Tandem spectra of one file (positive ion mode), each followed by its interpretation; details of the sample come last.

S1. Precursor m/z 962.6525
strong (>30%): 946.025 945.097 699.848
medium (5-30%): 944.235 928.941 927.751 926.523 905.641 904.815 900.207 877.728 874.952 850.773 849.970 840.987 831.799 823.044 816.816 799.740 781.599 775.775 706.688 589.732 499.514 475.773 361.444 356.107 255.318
Tentative composition C58H94NO6P2+. This ion alone may not settle the call. Much of the strong signal is not assigned to this ion. Eluted at 2324 s.

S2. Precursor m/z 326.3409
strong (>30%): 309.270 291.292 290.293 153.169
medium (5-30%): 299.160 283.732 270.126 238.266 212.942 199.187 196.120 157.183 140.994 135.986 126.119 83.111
Tentative composition C21H44NO+. A better scan would help confirm this. Much of the strong signal is not assigned to this ion. Eluted at 2344 s.

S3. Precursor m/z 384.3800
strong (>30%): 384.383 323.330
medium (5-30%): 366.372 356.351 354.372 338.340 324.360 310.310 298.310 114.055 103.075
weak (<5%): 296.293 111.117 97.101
Tentative composition C24H50NO2+. Eluted at 2310 s.
Fragment ions: 97.101: C7H13+ | 103.075: C5H11O2+ | 298.310: C19H40NO+ (loss of C5H10O) | 310.310: C20H40NO+ (loss of C4H10O) | 323.330: C22H43O+ (loss of C2H7NO) | 324.360: C22H46N+ (loss of C2H4O2) | 338.340: C22H44NO+ (loss of C2H6O) | 354.372: C23H48NO+ (loss of CH2O) | 356.351: C22H46NO2+ (loss of C2H4) | 366.372: C24H48NO+ (loss of H2O) | 384.383: C24H50NO2+ (precursor)

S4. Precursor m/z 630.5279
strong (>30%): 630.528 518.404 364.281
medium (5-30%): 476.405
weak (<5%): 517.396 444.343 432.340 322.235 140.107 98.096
Likely inorganic or metal-containing ion. A better scan would help confirm this. Eluted at 2305 s.

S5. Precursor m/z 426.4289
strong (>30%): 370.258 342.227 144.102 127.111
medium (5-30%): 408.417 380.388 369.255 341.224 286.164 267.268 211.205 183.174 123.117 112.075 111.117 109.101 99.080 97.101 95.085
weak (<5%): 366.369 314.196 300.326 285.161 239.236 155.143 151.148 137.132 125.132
Tentative composition C27H56NO2+. The call may need more than this one scan. Eluted at 2304 s.
Fragment ions: 95.085: C7H11+ | 97.101: C7H13+ | 99.080: C6H11O+ | 109.101: C8H13+ | 111.117: C8H15+ | 112.075: C6H10NO+ | 123.117: C9H15+ | 125.132: C9H17+ | 127.111: C8H15O+ | 137.132: C10H17+ | 144.102: C7H14NO2+ | 151.148: C11H19+ | 155.143: C10H19O+ | 183.174: C12H23O+ | 211.205: C14H27O+ | 267.268: C18H35O+ (loss of C9H21NO) | 300.326: C19H42NO+ (loss of C8H14O) | 380.388: C25H50NO+ (loss of C2H6O) | 408.417: C27H54NO+ (loss of H2O)

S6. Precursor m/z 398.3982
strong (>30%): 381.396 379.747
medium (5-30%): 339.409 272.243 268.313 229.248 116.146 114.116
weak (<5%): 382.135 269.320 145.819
Tentative composition C25H52NO2+. Eluted at 2304 s.
Fragment ions: 269.320: C19H41+ (loss of C6H11NO2)

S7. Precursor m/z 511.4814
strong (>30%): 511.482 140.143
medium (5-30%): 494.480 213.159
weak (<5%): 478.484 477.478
Tentative composition C31H63N2O3+. Eluted at 2345 s.
Fragment ions: 140.143: C9H18N+ | 213.159: C11H21N2O2+ | 511.482: C31H63N2O3+ (precursor)

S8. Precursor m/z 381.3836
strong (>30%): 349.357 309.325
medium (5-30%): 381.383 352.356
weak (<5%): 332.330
Tentative composition C24H49N2O+. A better scan would help confirm this. Eluted at 2348 s.
Fragment ions: 309.325: C20H41N2+ (loss of C4H8O) | 332.330: C23H42N+ (loss of CH7NO) | 349.357: C23H45N2+ (loss of CH4O) | 352.356: C23H46NO+ (loss of CH3N) | 381.383: C24H49N2O+ (precursor)

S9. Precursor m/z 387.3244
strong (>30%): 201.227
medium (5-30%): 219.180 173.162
Tentative composition C24H44NaO2+. This ion alone may not settle the call. Much of the strong signal is not assigned to this ion. Eluted at 2344 s.

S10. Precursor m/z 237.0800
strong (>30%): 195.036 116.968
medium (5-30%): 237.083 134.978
Likely calcium adduct ion: CaC8H21O3S+. Eluted at 2350 s.

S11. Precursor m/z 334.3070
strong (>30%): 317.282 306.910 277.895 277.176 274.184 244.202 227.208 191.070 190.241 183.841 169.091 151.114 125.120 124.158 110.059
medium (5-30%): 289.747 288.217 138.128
Tentative composition C22H40NO+. A better scan would help confirm this. Much of the strong signal is not assigned to this ion. Eluted at 2342 s.

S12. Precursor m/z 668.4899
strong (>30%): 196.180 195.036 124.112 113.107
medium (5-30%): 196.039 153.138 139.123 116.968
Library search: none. No confident formula. Fragments with one fitting formula: 153.138 C9H17N2+, 139.123 C8H15N2+, 124.112 C8H14N+, 113.107 C6H13N2+. Eluted at 2323 s.

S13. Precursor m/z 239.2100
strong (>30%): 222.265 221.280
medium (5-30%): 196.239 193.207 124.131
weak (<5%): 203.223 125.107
Composition C14H27N2O+; not identified further. A better scan would help confirm this. Much of the strong signal is not assigned to this ion. Eluted at 2298 s.

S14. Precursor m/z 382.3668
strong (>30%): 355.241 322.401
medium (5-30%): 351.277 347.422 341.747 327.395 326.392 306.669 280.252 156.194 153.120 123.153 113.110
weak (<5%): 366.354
Composition C24H48NO2+; not identified further. A better scan would help confirm this. Much of the strong signal is not assigned to this ion. Eluted at 2314 s.

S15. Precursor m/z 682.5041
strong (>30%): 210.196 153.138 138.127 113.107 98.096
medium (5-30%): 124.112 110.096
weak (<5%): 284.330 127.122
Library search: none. No confident formula. Fragments with one fitting formula: 153.138 C9H17N2+, 138.127 C9H16N+, 124.112 C8H14N+, 113.107 C6H13N2+, 110.096 C7H12N+, 98.096 C6H12N+. Eluted at 2322 s.

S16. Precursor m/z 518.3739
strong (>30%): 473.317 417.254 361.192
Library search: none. Tentative formulas, best first: C31H53NO3P+ (100% of fragment height). Neutral losses: C2H7N to 473.317. Eluted at 2319 s.

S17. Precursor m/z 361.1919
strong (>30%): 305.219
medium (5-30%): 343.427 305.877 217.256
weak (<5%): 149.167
Tentative composition C21H30O3P+. A better scan would help confirm this. Much of the strong signal is not assigned to this ion. Eluted at 2315 s.

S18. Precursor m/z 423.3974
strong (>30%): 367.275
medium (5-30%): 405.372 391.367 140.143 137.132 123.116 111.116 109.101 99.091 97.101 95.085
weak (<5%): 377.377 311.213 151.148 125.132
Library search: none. No confident formula. Fragments with one fitting formula: 140.143 C9H18N+, 137.132 C10H17+, 123.116 C9H15+, 111.116 C8H15+, 109.101 C8H13+, 99.091 C5H11N2+, 97.101 C7H13+, 95.085 C7H11+. Eluted at 2307 s.

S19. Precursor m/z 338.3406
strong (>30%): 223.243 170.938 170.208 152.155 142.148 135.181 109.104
Tentative composition C22H44NO+. Much of the strong signal is not assigned to this ion. Eluted at 2346 s.

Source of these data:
Source: Homo sapiens
MS platform: LTQ Orbitrap Velos
Sample: material: primary human airway epithelial cells; method: lipidomics LC-MS/MS positive mode, HSS T3 column, LTQ Orbitrap Velos; treatment: icMERS-CoV infection; time: 24 h
Study: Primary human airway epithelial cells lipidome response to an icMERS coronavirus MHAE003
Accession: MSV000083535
